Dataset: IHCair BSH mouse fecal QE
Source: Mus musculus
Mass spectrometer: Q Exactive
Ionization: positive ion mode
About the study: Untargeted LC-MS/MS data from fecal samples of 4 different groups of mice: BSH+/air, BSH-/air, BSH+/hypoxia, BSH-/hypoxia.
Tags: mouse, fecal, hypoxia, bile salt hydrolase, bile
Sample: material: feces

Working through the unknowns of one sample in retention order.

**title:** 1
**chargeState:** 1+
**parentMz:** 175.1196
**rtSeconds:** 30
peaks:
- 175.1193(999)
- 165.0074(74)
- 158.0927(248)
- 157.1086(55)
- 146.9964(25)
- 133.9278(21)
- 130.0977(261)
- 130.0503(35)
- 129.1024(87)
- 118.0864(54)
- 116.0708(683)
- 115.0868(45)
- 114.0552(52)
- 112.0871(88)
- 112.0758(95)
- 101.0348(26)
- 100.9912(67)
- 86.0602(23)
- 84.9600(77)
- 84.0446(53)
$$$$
Neutral losses: NH3 to 158.0927, CH3NO to 130.0977. Main product ions: 158.0927 C6H12N3O2+, 157.1086 C6H13N4O+, 130.0977 C5H12N3O+, 118.0864 C5H12NO2+, 116.0708 C5H10NO2+, 112.0871 C5H10N3+. [M+H]+ of C6H14N4O2, probably Arginine, NC(N)=NCCCC(N)C(=O)O. Likely class: Carboxylic acids and derivatives. Estimated probability 0.75.
Chance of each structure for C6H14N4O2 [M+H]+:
  Arginine, NC(N)=NCCCC(N)C(=O)O (0.75)
  other (0.25)

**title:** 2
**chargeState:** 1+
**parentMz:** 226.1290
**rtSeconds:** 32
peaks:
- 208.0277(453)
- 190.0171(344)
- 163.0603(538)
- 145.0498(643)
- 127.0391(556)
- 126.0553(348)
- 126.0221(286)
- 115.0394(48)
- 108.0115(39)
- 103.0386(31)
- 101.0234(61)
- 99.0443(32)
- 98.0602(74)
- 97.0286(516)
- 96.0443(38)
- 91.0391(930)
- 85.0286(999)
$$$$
Peaks explained: 145.0498 C6H9O4+, 127.0391 C6H7O3+, 91.0391 C3H7O3+, 85.0286 C4H5O2+. Best ion formula, uncertain: C8H20NO6+. Estimated probability 0.79.
Chance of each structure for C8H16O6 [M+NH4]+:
  Eleutheroside C, CCOC1OC(CO)C(O)C(O)C1O (0.30)
  other (0.70)

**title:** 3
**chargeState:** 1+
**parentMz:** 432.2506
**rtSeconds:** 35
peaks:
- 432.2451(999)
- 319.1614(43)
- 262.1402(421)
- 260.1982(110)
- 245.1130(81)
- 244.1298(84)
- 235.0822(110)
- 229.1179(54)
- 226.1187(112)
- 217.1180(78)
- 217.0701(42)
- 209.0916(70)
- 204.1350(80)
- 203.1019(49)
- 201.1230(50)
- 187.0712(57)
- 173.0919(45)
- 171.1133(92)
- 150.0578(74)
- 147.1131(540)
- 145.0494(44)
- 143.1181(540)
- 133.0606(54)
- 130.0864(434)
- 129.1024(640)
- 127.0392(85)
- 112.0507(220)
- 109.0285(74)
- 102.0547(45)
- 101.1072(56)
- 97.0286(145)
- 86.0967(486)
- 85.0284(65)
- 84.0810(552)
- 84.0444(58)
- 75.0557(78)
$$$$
Small ions: 147.1131 C6H15N2O2+, 143.1181 C7H15N2O+, 130.0864 C6H12NO2+, 129.1024 C6H13N2O+, 112.0507 C4H6N3O+, 97.0286 C5H5O2+, 86.0967 C5H12N+, 84.0810 C5H10N+. Tentative formulas, best first: C23H34N3O5+, score 0.27.

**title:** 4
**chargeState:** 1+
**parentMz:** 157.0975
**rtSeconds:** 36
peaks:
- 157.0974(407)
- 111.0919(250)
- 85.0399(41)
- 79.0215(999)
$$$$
Neutral losses: CH2O2 to 111.0919. Fragments: 111.0919 C6H11N2+, 85.0399 C3H5N2O+. Likely formula C7H12N2O2 ([M+H]+, ion C7H13N2O2+). Much of the strong signal is not assigned to this ion.

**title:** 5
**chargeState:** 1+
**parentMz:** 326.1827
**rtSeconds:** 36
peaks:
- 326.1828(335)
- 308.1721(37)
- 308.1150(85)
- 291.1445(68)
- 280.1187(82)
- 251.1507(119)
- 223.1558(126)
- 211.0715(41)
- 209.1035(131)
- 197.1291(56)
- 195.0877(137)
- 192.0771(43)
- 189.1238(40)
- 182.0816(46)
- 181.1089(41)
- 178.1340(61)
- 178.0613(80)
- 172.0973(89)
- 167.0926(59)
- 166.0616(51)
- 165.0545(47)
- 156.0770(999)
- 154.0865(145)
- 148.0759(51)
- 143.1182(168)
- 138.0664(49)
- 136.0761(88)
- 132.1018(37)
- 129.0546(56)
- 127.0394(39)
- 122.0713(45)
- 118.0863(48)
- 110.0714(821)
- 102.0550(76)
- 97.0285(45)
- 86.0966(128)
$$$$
Neutral losses: C2H5NO2 to 251.1507. Likely formula C14H23N5O4 ([M+H]+, ion C14H24N5O4+). Likely class: Polypeptides. A better scan would help confirm this. Estimated probability 0.89.

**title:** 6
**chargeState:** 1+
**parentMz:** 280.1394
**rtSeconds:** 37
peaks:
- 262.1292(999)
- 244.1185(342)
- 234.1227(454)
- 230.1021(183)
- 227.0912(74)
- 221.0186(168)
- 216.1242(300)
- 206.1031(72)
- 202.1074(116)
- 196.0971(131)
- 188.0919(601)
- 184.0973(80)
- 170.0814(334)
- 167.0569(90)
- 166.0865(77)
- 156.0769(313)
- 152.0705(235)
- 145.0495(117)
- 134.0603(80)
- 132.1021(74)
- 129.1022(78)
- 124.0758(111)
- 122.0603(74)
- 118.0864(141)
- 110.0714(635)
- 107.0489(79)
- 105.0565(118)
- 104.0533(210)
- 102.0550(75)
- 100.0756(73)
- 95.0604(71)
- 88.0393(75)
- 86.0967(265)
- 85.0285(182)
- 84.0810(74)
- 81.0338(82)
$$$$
Neutral losses: H2O to 262.1292, 2 H2O to 244.1185, CH2O2 + H2O to 216.1242, C6H10O5 to 118.0864. Small ions: 167.0569 C6H7N4O2+, 156.0769 C6H10N3O2+, 129.1022 C6H13N2O+, 118.0864 C5H12NO2+, 110.0714 C5H8N3+, 102.0550 C4H8NO2+, 86.0967 C5H12N+, 85.0285 C4H5O2+.

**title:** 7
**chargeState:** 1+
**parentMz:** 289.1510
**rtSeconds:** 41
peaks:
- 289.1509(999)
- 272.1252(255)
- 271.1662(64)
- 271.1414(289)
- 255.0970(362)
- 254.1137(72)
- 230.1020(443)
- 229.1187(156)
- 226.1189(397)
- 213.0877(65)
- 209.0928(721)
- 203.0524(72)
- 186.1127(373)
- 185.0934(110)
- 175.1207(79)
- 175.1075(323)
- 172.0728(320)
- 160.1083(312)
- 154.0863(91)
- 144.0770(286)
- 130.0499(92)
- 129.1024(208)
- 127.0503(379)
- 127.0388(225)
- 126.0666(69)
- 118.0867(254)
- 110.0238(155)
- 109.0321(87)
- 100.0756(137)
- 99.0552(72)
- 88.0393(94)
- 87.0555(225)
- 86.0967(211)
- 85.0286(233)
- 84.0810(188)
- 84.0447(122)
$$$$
Neutral losses: NH3 to 272.1252, H2O to 271.1414, H2O + NH3 to 254.1137, C5H7NO3 to 160.1083. Assigned ions: 230.1020 C10H16NO5+, 226.1189 C10H16N3O3+, 209.0928 C10H13N2O3+. Tentatively Asn-Gly-Val, CC(C)C(NC(=O)CNC(=O)C(N)CC(N)=O)C(=O)O or a related isomer (C11H20N4O5, [M+H]+). Estimated probability 0.67.
Chance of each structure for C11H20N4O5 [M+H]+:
  Asn-Gly-Val, CC(C)C(NC(=O)CNC(=O)C(N)CC(N)=O)C(=O)O (0.67)
  other (0.33)

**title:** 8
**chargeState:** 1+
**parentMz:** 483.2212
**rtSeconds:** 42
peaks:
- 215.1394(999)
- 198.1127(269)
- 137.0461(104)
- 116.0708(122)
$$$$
Small ions: 137.0461 C5H5N4O+, 116.0708 C5H10NO2+.

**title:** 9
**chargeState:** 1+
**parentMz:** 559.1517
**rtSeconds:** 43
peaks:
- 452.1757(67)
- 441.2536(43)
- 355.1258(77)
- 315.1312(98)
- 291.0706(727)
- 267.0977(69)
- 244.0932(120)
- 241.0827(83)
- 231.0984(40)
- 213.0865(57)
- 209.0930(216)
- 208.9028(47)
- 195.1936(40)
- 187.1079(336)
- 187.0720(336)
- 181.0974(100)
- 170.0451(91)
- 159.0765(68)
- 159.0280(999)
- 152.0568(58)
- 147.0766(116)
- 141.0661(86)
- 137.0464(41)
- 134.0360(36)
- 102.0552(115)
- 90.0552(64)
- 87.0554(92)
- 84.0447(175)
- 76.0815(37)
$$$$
[2M+Na]+ of C10H12N4O5, probably Inosine, O=c1nc[nH]c2c1ncn2C1OC(CO)C(O)C1O. Another ion of the same compound would help confirm this. Estimated probability 0.73.

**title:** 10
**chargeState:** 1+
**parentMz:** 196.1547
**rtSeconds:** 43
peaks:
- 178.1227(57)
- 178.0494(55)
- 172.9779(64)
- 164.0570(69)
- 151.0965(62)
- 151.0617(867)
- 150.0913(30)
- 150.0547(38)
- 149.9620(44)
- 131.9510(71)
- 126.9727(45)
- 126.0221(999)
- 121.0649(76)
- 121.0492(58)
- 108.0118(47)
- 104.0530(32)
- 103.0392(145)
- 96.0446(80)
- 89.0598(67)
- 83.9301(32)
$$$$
No confident match or formula.

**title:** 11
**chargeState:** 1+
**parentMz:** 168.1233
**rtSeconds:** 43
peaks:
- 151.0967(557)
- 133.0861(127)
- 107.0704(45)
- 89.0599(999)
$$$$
Neutral losses: NH3 to 151.0967, H2O + NH3 to 133.0861. Fragment formulas: 151.0967 C6H15O4+, 133.0861 C6H13O3+, 107.0704 C4H11O3+, 89.0599 C4H9O2+. [M+NH4]+ of C6H14O4, probably Triethylene glycol, OCCOCCOCCO. Likely class: Organooxygen compounds. Estimated probability 0.81.
Chance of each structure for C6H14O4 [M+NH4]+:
  Triethylene glycol, OCCOCCOCCO (0.81)
  other (0.19)

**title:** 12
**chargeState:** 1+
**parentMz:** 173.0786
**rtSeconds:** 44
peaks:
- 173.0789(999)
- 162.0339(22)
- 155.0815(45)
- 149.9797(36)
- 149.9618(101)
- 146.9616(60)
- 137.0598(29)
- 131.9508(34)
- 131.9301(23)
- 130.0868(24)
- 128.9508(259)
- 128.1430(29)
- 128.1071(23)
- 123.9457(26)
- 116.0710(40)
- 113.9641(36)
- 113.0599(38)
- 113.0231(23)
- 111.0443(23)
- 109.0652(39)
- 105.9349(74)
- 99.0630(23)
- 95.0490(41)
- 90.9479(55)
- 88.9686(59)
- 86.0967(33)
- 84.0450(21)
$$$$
Small ions: 116.0710 C5H10NO2+, 113.0231 C5H5O3+.

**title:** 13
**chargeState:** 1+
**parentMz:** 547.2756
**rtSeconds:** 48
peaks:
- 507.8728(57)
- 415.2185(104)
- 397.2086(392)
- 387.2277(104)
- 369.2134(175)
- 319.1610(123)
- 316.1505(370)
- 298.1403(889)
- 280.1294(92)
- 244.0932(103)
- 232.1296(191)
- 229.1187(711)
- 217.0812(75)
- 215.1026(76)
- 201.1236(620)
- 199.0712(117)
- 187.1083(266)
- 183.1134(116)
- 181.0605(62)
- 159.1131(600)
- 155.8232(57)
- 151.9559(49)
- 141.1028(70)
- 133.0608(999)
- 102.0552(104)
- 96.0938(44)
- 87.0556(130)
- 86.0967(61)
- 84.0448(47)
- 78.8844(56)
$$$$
Small ions: 159.1131 C7H15N2O2+, 141.1028 C7H13N2O+, 102.0552 C4H8NO2+, 87.0556 C3H7N2O+, 86.0967 C5H12N+.

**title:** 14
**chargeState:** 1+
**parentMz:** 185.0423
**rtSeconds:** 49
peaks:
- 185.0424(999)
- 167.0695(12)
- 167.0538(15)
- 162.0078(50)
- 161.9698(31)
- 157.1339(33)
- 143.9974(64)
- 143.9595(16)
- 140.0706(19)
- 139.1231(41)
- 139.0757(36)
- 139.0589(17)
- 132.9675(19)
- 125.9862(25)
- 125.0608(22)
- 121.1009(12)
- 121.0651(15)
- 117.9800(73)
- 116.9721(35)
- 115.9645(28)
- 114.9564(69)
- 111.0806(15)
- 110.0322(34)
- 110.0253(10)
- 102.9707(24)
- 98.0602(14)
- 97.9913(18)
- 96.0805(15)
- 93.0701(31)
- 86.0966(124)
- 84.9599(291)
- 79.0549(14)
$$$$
Not annotated.

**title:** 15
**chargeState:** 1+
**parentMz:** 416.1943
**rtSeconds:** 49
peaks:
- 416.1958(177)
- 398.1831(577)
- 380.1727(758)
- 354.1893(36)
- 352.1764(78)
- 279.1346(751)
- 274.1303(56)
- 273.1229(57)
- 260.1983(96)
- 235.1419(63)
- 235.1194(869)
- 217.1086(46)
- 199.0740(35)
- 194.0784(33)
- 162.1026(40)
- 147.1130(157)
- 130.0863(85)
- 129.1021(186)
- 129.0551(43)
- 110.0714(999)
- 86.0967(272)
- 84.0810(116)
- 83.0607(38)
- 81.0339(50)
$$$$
Neutral losses: H2O to 398.1831, 2 H2O to 380.1727. Main product ions: 235.1194 C11H15N4O2+, 110.0714 C5H8N3+. [M+H]+ of C20H25N5O5; probably NC(Cc1cnc[nH]1)C(=O)N1CCCC1C(=O)NC(Cc1ccc(O)cc1)C(=O)O or a near isomer. Estimated probability 0.75.
Chance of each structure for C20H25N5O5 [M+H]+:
  NC(Cc1cnc[nH]1)C(=O)N1CCCC1C(=O)NC(Cc1ccc(O)cc1)C(=O)O (0.75)
  O=C(O)C(Cc1ccc(O)cc1)NC(=O)C(Cc1cnc[nH]1)NC(=O)C1CCCN1 (0.04)
  other (0.21)

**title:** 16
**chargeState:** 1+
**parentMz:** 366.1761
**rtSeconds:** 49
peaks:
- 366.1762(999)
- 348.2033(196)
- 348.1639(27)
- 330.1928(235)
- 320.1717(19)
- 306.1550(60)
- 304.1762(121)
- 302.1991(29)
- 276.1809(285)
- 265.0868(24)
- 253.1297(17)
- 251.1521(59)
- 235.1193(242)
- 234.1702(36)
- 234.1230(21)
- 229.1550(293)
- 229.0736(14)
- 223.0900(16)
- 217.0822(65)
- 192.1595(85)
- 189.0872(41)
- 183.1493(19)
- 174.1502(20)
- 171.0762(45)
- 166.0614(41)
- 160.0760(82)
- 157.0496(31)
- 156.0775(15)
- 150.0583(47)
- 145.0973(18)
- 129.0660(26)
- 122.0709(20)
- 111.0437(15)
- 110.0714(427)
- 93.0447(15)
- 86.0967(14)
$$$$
Neutral losses: C2H4O2 to 306.1550. Small ions: 171.0762 C7H11N2O3+, 129.0660 C5H9N2O2+, 110.0714 C5H8N3+.
